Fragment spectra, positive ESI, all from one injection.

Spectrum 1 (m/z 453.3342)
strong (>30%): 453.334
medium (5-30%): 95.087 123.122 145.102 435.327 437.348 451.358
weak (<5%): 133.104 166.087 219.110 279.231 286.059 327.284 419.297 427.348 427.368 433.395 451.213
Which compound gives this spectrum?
Tentative composition C30H45O3+. This scan alone may not settle the call. tR 7.9 min.

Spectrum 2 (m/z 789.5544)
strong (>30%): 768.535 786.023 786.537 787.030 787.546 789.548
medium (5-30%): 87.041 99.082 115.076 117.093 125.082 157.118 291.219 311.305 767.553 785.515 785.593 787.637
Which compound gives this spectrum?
Fragments with one fitting formula: 125.082 C5H9N4+, 115.076 C6H11O2+. tR 9.4 min.

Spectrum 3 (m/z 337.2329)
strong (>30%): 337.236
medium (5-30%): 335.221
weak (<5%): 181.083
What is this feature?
Tentative composition C18H34NaO4+. tR 5.5 min.

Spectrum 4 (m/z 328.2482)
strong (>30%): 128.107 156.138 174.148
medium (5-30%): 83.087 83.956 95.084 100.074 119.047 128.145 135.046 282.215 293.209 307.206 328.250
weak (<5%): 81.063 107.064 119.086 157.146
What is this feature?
Likely formula C18H33NO4 ([M+H]+, ion C18H34NO4+). tR 5.7 min.
Fragment ions: 119.086 C9H11+ | 128.107 C7H14NO+ | 156.138 C9H18NO+ | 174.148 C9H20NO2+ | 293.209 C18H29O3+ loss of H2O + NH3 | 328.250 precursor

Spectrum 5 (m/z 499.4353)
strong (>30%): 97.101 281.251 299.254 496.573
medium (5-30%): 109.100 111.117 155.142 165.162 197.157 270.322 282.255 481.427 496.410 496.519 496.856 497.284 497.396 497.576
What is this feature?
Tentative composition C30H59O5+. Some main peaks are unassigned, so the spectrum may be mixed. tR 8.6 min.

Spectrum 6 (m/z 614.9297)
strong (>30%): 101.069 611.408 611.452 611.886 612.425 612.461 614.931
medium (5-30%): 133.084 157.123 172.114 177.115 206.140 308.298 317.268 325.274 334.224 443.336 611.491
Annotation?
Fragments with one fitting formula: 157.123 C9H17O2+. tR 8.5 min.

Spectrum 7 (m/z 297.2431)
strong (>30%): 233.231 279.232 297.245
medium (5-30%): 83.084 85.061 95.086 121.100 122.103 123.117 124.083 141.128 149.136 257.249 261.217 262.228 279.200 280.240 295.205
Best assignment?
Ion formula C18H33O3+; adduct and structure open. tR 5.5 min.

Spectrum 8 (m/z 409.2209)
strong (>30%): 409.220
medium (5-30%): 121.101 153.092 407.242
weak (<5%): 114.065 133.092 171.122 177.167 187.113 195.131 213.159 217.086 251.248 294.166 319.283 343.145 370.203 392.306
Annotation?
Fragments with one fitting formula: 153.092 C9H13O2+, 121.101 C9H13+, 114.065 C4H8N3O+. tR 5.1 min.

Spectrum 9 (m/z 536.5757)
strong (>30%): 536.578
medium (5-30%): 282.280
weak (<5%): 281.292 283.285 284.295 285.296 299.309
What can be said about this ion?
Tentative composition C36H74NO+. This scan alone may not settle the call. tR 9.4 min.
Possible structures for C36H73NO [M+H]+ (probability): N-octadecyloctadecanamide, CCCCCCCCCCCCCCCCCCNC(=O)CCCCCCCCCCCCCCCCC 15% | N-octadecyloctadecan-1-imine oxide, CCCCCCCCCCCCCCCCCC=[N+]([O-])CCCCCCCCCCCCCCCCCC 4% | not listed 81%
Fragment ions: 282.280 C18H36NO+ | 284.295 C18H38NO+ | 536.578 precursor

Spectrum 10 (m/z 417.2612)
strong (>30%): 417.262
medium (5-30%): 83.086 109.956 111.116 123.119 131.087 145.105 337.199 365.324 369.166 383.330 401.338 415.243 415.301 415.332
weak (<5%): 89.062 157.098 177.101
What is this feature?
Tentative composition C23H38NaO5+. This scan alone may not settle the call. tR 6.1 min.

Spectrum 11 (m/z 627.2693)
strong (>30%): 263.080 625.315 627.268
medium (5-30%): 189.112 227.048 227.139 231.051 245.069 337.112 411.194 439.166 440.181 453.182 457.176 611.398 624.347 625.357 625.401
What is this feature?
Tentative composition C36H39N2O8+. Another ion of the same compound would help confirm this. tR 4.9 min.
Fragment ions: 189.112 C9H17O4+ | 227.139 C11H19N2O3+ | 231.051 C9H11O7+ | 245.069 C13H11NO4+• | 263.080 C16H11N2O2+ | 411.194 C28H27O3+ | 439.166 C27H23N2O4+ | 440.181 C25H28O7+• | 457.176 C27H25N2O5+ | 627.268 precursor

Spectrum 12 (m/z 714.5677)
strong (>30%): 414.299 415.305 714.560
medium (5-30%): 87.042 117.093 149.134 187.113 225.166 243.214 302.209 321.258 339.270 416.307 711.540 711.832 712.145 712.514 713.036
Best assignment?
Likely formula C44H75NO6 ([M+H]+, ion C44H76NO6+). tR 9.6 min.
Fragment ions: 187.113 C13H15O+ | 302.209 C19H28NO2+ | 321.258 C24H33+ | 339.270 C24H35O+ | 414.299 C26H40NO3+ | 714.560 precursor

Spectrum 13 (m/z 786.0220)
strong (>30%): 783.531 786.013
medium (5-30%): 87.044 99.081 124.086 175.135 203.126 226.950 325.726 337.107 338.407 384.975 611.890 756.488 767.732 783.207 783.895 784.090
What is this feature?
Fragments with one fitting formula: 124.086 C6H10N3+, 99.081 C6H11O+, 87.044 C4H7O2+. tR 10.7 min.

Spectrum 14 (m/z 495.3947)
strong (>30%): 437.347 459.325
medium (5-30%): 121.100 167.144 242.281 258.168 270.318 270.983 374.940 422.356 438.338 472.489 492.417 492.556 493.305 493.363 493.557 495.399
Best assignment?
Fragments with one fitting formula: 121.100 C9H13+. tR 8.0 min.

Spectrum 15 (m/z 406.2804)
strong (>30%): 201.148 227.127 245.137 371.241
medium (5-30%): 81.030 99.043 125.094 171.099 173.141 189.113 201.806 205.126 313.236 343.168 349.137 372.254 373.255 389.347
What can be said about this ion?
Mass differences fit H2O + NH3 to 371.241. Candidate ion formulas, none certain: C20H40NO7+ 0.38. tR 5.4 min.

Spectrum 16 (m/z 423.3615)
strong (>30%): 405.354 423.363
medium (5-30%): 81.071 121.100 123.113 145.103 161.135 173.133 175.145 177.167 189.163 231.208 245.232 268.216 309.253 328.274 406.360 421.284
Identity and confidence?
Tentative composition C30H47O+. Another ion of the same compound would help confirm this. tR 7.5 min.

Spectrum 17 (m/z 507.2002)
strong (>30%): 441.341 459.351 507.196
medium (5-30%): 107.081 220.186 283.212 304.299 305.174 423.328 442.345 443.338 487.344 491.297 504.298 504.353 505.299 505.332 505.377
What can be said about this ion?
Ion formula C27H32NaO8+; adduct and structure open. Another ion of the same compound would help confirm this. Some main peaks are unassigned, so the spectrum may be mixed. tR 5.5 min.

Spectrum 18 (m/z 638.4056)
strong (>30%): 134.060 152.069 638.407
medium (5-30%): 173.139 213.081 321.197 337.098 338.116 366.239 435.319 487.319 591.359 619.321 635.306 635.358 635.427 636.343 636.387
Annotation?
Tentative composition C38H56NO7+. This scan alone may not settle the call. tR 5.5 min.

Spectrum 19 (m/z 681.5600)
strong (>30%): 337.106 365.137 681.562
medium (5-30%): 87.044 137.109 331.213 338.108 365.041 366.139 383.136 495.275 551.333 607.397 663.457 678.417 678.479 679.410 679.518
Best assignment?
Fragments with one fitting formula: 87.044 C4H7O2+. tR 10.7 min.

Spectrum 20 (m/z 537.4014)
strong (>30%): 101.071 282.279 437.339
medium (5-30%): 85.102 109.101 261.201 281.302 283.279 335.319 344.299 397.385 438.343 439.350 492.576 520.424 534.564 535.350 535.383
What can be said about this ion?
Tentative composition C29H53N4O5+. tR 8.0 min.
Fragment ions: 85.102 C6H13+ | 101.071 C4H9N2O+ | 109.101 C8H13+ | 282.279 C18H36NO+ | 439.350 C25H47N2O4+ loss of C4H6N2O

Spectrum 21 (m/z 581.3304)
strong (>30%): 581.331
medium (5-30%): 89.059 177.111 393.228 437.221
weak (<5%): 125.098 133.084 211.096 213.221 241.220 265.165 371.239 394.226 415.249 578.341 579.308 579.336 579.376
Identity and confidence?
Tentative composition C29H50NaO10+. Another ion of the same compound would help confirm this. tR 6.2 min.

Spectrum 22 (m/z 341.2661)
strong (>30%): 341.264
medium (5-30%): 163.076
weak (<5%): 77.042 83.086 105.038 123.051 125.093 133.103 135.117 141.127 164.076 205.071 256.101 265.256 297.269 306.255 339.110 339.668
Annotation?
Fragments with one fitting formula: 135.117 C10H15+, 83.086 C6H11+. tR 6.3 min.

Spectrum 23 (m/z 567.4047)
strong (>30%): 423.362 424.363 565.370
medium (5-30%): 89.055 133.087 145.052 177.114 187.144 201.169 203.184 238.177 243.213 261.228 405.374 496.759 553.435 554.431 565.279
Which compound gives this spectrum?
Ion formula C36H55O5+; adduct and structure open. This scan alone may not settle the call. Some main peaks are unassigned, so the spectrum may be mixed. tR 6.9 min.

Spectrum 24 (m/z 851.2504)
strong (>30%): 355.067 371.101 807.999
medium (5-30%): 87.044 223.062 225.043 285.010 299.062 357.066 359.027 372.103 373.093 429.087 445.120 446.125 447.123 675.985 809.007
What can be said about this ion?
Likely siloxane background ion. tR 9.4 min.

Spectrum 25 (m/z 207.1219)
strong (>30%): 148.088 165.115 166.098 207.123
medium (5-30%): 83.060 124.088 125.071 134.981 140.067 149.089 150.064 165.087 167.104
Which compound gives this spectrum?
Ion formula C10H15N4O+; adduct and structure open. tR 10.9 min.
Fragment ions: 83.060 C4H7N2+ | 124.088 C6H10N3+ loss of C4H5NO | 125.071 C6H9N2O+ loss of C4H6N2 | 148.088 C8H10N3+ loss of C2H5NO | 166.098 C8H12N3O+ loss of C2H3N | 207.123 precursor

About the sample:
Source: Homo sapiens
Acquired on: maXis
Run details: material: feces
Project: Danone fermentation study
Tags: fecal, fermentation, fermented foods
